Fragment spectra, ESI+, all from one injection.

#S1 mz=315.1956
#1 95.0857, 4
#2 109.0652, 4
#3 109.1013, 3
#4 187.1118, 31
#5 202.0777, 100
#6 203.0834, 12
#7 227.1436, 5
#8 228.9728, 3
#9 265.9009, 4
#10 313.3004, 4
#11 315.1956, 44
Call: Tentative formulas, best first: C20H27O3+ (score 0.46, explains 41%). Observed at 9.6 min.

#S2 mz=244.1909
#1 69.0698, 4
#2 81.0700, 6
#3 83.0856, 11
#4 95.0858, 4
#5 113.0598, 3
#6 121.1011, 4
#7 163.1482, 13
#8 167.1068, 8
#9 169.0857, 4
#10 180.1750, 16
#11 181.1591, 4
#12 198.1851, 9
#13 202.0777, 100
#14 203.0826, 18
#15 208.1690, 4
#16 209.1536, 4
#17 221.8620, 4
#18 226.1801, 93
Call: Likely formula C13H25NO3 ([M+H]+, ion C13H26NO3+). Observed at 9.8 min.
Fragment ions: m/z 226.1801 C13H24NO2+ (H2O lost); m/z 208.1690 C13H22NO+ (2 H2O lost); m/z 198.1851 C12H24NO+ (CH2O2 lost); m/z 181.1591 C12H21O+ (CH5NO2 lost); m/z 180.1750 C12H22N+ (CH2O2 + H2O lost); m/z 167.1068 C10H15O2+ (C3H11NO lost); m/z 163.1482 C12H19+ (CH7NO3 lost); m/z 83.0856 C6H11+; m/z 81.0700 C6H9+

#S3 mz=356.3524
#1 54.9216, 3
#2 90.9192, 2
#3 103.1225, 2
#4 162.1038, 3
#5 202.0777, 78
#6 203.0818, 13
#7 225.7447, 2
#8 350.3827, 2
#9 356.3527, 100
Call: Best ion formula, uncertain: C22H46NO2+. Observed at 9.8 min.

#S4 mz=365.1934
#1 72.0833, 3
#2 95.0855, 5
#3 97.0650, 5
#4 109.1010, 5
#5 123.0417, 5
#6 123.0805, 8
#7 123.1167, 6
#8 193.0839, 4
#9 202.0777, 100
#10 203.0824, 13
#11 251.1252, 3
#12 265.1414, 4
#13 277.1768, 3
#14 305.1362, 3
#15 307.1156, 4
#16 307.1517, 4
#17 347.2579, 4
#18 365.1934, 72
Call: Best ion formula, uncertain: C18H30NaO6+. Another ion of the same compound would help confirm this. Observed at 9.8 min.

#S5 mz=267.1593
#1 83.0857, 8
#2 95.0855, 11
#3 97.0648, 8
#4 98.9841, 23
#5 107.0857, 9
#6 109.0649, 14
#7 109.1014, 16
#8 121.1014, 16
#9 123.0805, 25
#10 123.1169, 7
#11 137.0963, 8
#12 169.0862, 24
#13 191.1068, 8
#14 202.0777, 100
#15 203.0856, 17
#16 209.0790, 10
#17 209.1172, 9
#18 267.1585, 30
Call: Likely formula C15H22O4 ([M+H]+, ion C15H23O4+). Observed at 9.9 min.

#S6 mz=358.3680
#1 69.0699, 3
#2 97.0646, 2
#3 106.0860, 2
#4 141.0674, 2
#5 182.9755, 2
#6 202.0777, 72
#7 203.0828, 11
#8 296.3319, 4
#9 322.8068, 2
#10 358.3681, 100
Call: Best ion formula, uncertain: C22H48NO2+. Observed at 10.0 min.

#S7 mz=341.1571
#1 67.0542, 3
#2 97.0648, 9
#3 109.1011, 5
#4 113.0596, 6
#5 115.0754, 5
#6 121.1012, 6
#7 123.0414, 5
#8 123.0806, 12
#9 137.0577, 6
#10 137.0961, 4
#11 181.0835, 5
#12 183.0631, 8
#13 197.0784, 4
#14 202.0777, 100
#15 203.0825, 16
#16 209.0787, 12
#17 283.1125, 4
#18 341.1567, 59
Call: Best ion formula, uncertain: C15H26NaO7+. The call may need more than this one scan. Observed at 10.3 min.

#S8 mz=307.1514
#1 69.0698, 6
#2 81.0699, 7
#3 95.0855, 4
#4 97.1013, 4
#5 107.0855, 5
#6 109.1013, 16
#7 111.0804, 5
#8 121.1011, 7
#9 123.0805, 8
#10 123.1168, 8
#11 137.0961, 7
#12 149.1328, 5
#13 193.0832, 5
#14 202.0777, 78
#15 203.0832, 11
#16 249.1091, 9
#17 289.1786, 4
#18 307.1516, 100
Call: Best ion formula, uncertain: C15H24NaO5+. Observed at 10.3 min.

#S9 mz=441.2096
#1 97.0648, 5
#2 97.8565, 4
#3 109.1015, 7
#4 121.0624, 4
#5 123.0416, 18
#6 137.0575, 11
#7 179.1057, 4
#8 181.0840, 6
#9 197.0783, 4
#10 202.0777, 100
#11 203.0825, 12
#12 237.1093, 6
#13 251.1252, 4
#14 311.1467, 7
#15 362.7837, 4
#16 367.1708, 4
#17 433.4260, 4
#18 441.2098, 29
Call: Fragments with one fitting formula: 109.1015 C8H13+. Tentative formulas, best first: C20H34NaO9+ (score 0.37, explains 72%). Observed at 10.4 min.

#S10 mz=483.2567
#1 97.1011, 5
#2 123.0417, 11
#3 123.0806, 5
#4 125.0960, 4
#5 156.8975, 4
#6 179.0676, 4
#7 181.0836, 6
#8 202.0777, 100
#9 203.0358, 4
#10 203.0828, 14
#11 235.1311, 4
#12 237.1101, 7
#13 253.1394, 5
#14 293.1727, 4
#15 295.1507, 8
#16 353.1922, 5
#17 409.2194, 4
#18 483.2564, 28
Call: Fragments with one fitting formula: 97.1011 C7H13+. Observed at 10.4 min.

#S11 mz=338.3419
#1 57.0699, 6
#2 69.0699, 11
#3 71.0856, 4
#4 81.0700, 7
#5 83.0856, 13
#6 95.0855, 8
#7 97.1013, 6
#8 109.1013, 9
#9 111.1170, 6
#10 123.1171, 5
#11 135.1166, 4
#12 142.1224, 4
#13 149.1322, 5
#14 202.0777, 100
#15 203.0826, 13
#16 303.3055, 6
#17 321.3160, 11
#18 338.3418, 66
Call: The ion is C22H44NO+. Some main peaks are unassigned, so the spectrum may be mixed. Observed at 10.5 min.

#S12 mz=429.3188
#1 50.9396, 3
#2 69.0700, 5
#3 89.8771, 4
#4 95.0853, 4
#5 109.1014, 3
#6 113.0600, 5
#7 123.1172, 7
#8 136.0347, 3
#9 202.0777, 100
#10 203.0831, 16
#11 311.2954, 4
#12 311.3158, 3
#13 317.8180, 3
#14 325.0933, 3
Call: Best ion formula, uncertain: C22H46NaO6+. Another ion of the same compound would help confirm this. Observed at 10.6 min.

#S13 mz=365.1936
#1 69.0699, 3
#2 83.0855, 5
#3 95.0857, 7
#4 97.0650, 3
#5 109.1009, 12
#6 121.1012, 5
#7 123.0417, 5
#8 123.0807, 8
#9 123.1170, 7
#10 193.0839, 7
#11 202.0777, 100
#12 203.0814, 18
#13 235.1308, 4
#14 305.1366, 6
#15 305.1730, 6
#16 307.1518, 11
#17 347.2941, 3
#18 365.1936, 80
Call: Best ion formula, uncertain: C18H30NaO6+. The call may need more than this one scan. Observed at 10.7 min.

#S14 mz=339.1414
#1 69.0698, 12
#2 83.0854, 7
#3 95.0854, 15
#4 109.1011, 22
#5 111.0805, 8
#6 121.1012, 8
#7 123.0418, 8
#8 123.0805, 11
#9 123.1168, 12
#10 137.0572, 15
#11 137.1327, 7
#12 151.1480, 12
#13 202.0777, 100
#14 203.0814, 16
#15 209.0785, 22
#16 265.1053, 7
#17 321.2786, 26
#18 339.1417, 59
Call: Likely formula C15H24O7 ([M+Na]+, ion C15H24NaO7+). Observed at 10.7 min.

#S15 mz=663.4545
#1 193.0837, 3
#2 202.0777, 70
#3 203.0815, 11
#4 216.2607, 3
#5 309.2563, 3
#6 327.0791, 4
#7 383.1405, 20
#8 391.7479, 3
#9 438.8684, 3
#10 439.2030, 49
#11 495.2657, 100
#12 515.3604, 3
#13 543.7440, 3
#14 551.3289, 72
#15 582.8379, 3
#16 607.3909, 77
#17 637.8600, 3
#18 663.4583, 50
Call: Neutral losses: C4H8 to 607.3909. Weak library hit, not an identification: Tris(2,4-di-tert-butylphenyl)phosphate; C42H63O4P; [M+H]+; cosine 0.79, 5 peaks. Observed at 11.1 min.

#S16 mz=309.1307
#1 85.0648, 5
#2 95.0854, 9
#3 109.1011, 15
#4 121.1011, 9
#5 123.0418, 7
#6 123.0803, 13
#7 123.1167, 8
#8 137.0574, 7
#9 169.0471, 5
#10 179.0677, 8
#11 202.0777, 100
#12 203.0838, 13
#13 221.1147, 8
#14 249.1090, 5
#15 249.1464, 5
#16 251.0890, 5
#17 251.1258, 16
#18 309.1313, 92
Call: Best ion formula, uncertain: C14H22NaO6+. Observed at 11.1 min.

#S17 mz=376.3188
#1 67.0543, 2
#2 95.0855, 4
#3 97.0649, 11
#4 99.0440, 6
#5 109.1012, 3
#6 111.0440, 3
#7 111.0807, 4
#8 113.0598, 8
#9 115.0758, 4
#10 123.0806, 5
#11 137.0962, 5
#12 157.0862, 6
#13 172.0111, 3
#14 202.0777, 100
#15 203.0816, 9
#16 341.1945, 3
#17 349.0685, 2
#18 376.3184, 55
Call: Best ion formula, uncertain: C22H43NNaO2+. Another ion of the same compound would help confirm this. Observed at 11.3 min.

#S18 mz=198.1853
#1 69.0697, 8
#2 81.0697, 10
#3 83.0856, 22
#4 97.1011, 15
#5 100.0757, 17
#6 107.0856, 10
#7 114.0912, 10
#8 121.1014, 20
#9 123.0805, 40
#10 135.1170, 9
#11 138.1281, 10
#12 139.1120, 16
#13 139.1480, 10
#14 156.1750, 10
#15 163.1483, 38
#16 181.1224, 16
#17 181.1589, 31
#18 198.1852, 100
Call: The ion is C12H24NO+. Observed at 11.4 min.
Fragment ions: m/z 198.1852 C12H24NO+ precursor; m/z 181.1589 C12H21O+ (NH3 lost); m/z 163.1483 C12H19+ (H2O + NH3 lost); m/z 156.1750 C10H22N+ (C2H2O lost); m/z 139.1480 C10H19+ (C2H5NO lost); m/z 139.1120 C9H15O+ (C3H9N lost); m/z 138.1281 C9H16N+ (C3H8O lost); m/z 135.1170 C10H15+ (C2H9NO lost); m/z 121.1014 C9H13+ (C3H11NO lost); m/z 114.0912 C6H12NO+ (C6H12 lost); m/z 107.0856 C8H11+ (C4H13NO lost); m/z 100.0757 C5H10NO+ (C7H14 lost); m/z 97.1011 C7H13+; m/z 83.0856 C6H11+; m/z 81.0697 C6H9+; m/z 69.0697 C5H9+

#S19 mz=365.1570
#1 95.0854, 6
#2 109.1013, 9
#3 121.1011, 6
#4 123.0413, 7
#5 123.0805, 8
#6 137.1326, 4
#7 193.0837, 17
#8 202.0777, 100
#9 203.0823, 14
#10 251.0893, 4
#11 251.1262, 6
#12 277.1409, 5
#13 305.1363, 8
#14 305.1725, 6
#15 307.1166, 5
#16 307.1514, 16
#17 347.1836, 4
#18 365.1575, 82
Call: Fragments with one fitting formula: 121.1011 C9H13+, 109.1013 C8H13+, 95.0854 C7H11+. Observed at 12.5 min.

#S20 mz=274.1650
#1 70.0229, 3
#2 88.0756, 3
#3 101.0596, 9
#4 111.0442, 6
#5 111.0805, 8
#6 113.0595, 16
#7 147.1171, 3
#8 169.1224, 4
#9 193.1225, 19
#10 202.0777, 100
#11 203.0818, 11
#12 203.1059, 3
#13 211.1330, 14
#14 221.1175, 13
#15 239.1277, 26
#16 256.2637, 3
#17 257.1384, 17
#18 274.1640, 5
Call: Likely formula C13H20O5 ([M+NH4]+, ion C13H24NO5+). Observed at 13.0 min.

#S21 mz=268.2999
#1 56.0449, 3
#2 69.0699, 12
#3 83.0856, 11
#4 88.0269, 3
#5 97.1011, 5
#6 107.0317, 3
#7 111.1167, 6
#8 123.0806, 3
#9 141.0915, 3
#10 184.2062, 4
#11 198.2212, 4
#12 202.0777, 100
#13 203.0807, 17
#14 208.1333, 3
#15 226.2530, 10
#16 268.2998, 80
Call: Likely formula C18H37N ([M+H]+, ion C18H38N+). Observed at 13.7 min.

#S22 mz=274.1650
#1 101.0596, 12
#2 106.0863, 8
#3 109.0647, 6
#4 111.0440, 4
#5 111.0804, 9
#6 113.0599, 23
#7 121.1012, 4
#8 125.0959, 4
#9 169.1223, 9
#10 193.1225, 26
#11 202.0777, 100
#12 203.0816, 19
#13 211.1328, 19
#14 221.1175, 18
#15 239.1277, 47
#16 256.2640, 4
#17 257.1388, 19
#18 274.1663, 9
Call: Likely formula C13H20O5 ([M+NH4]+, ion C13H24NO5+). Observed at 13.7 min.
Fragment ions: m/z 274.1663 C13H24NO5+ precursor; m/z 257.1388 C13H21O5+ (NH3 lost); m/z 239.1277 C13H19O4+ (H2O + NH3 lost); m/z 221.1175 C13H17O3+ (2 H2O + NH3 lost); m/z 211.1328 C12H19O3+ (CH5NO2 lost); m/z 193.1225 C12H17O2+ (CH7NO3 lost); m/z 169.1223 C10H17O2+; m/z 125.0959 C8H13O+; m/z 121.1012 C9H13+; m/z 113.0599 C6H9O2+; m/z 111.0804 C7H11O+; m/z 111.0440 C6H7O2+; m/z 109.0647 C7H9O+; m/z 101.0596 C5H9O2+

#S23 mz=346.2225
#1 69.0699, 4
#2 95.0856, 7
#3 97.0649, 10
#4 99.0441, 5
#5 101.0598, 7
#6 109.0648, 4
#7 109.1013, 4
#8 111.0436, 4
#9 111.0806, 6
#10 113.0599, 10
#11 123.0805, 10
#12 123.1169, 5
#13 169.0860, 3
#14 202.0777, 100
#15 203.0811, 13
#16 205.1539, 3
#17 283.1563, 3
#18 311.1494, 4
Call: Best ion formula, uncertain: C17H32NO6+. The call may need more than this one scan. Some main peaks are unassigned, so the spectrum may be mixed. Observed at 13.8 min.

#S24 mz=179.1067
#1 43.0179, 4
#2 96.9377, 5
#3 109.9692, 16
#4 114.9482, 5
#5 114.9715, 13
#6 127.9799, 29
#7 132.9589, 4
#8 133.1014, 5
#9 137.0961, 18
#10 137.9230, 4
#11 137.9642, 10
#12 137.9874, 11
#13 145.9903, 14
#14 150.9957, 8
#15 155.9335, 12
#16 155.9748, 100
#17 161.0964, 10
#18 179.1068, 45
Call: The ion is C11H15O2+. Some main peaks are unassigned, so the spectrum may be mixed. Observed at 14.2 min.

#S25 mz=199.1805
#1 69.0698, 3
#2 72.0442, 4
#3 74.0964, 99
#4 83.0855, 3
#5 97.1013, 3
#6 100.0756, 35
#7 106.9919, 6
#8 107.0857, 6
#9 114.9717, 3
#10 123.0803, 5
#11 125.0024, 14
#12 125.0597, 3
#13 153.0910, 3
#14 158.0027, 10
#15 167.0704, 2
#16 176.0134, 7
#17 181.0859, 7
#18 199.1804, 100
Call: Tentatively 3-cyclohexyl-1,1-diethylurea, CCN(CC)C(=O)NC1CCCCC1 or a related isomer (C11H22N2O, [M+H]+). Likely class: Organic carbonic acids and derivatives. Observed at 15.2 min.
Fragment ions: m/z 199.1804 C11H23N2O+ precursor; m/z 107.0857 C8H11+ (C3H12N2O lost); m/z 100.0756 C5H10NO+ (C6H13N lost); m/z 74.0964 C4H12N+
Ranked candidates for C11H22N2O [M+H]+: 3-cyclohexyl-1,1-diethylurea, CCN(CC)C(=O)NC1CCCCC1: 32%; something else: 68%

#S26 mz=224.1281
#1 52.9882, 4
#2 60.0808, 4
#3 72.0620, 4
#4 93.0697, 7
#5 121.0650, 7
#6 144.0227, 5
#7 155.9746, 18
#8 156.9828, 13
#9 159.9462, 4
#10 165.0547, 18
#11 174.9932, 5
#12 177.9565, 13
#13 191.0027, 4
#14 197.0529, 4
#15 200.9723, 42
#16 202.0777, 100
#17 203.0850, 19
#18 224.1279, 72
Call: Best ion formula, uncertain: C12H18NO3+. The call may need more than this one scan. Some main peaks are unassigned, so the spectrum may be mixed. Observed at 15.7 min.

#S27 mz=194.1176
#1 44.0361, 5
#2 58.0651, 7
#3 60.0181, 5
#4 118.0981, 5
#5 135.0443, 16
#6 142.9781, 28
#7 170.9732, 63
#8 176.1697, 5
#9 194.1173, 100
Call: Best ion formula, uncertain: C11H16NO2+. A better scan would help confirm this. Observed at 16.5 min.

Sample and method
Acquired on: Orbitrap Exploris 480
Study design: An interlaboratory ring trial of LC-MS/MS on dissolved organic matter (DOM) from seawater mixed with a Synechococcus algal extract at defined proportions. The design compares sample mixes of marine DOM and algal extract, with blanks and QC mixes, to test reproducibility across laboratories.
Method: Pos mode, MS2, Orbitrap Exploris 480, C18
Run type: blank
Dataset: DOM Interlab Ring Trial LCMS - Lab 26
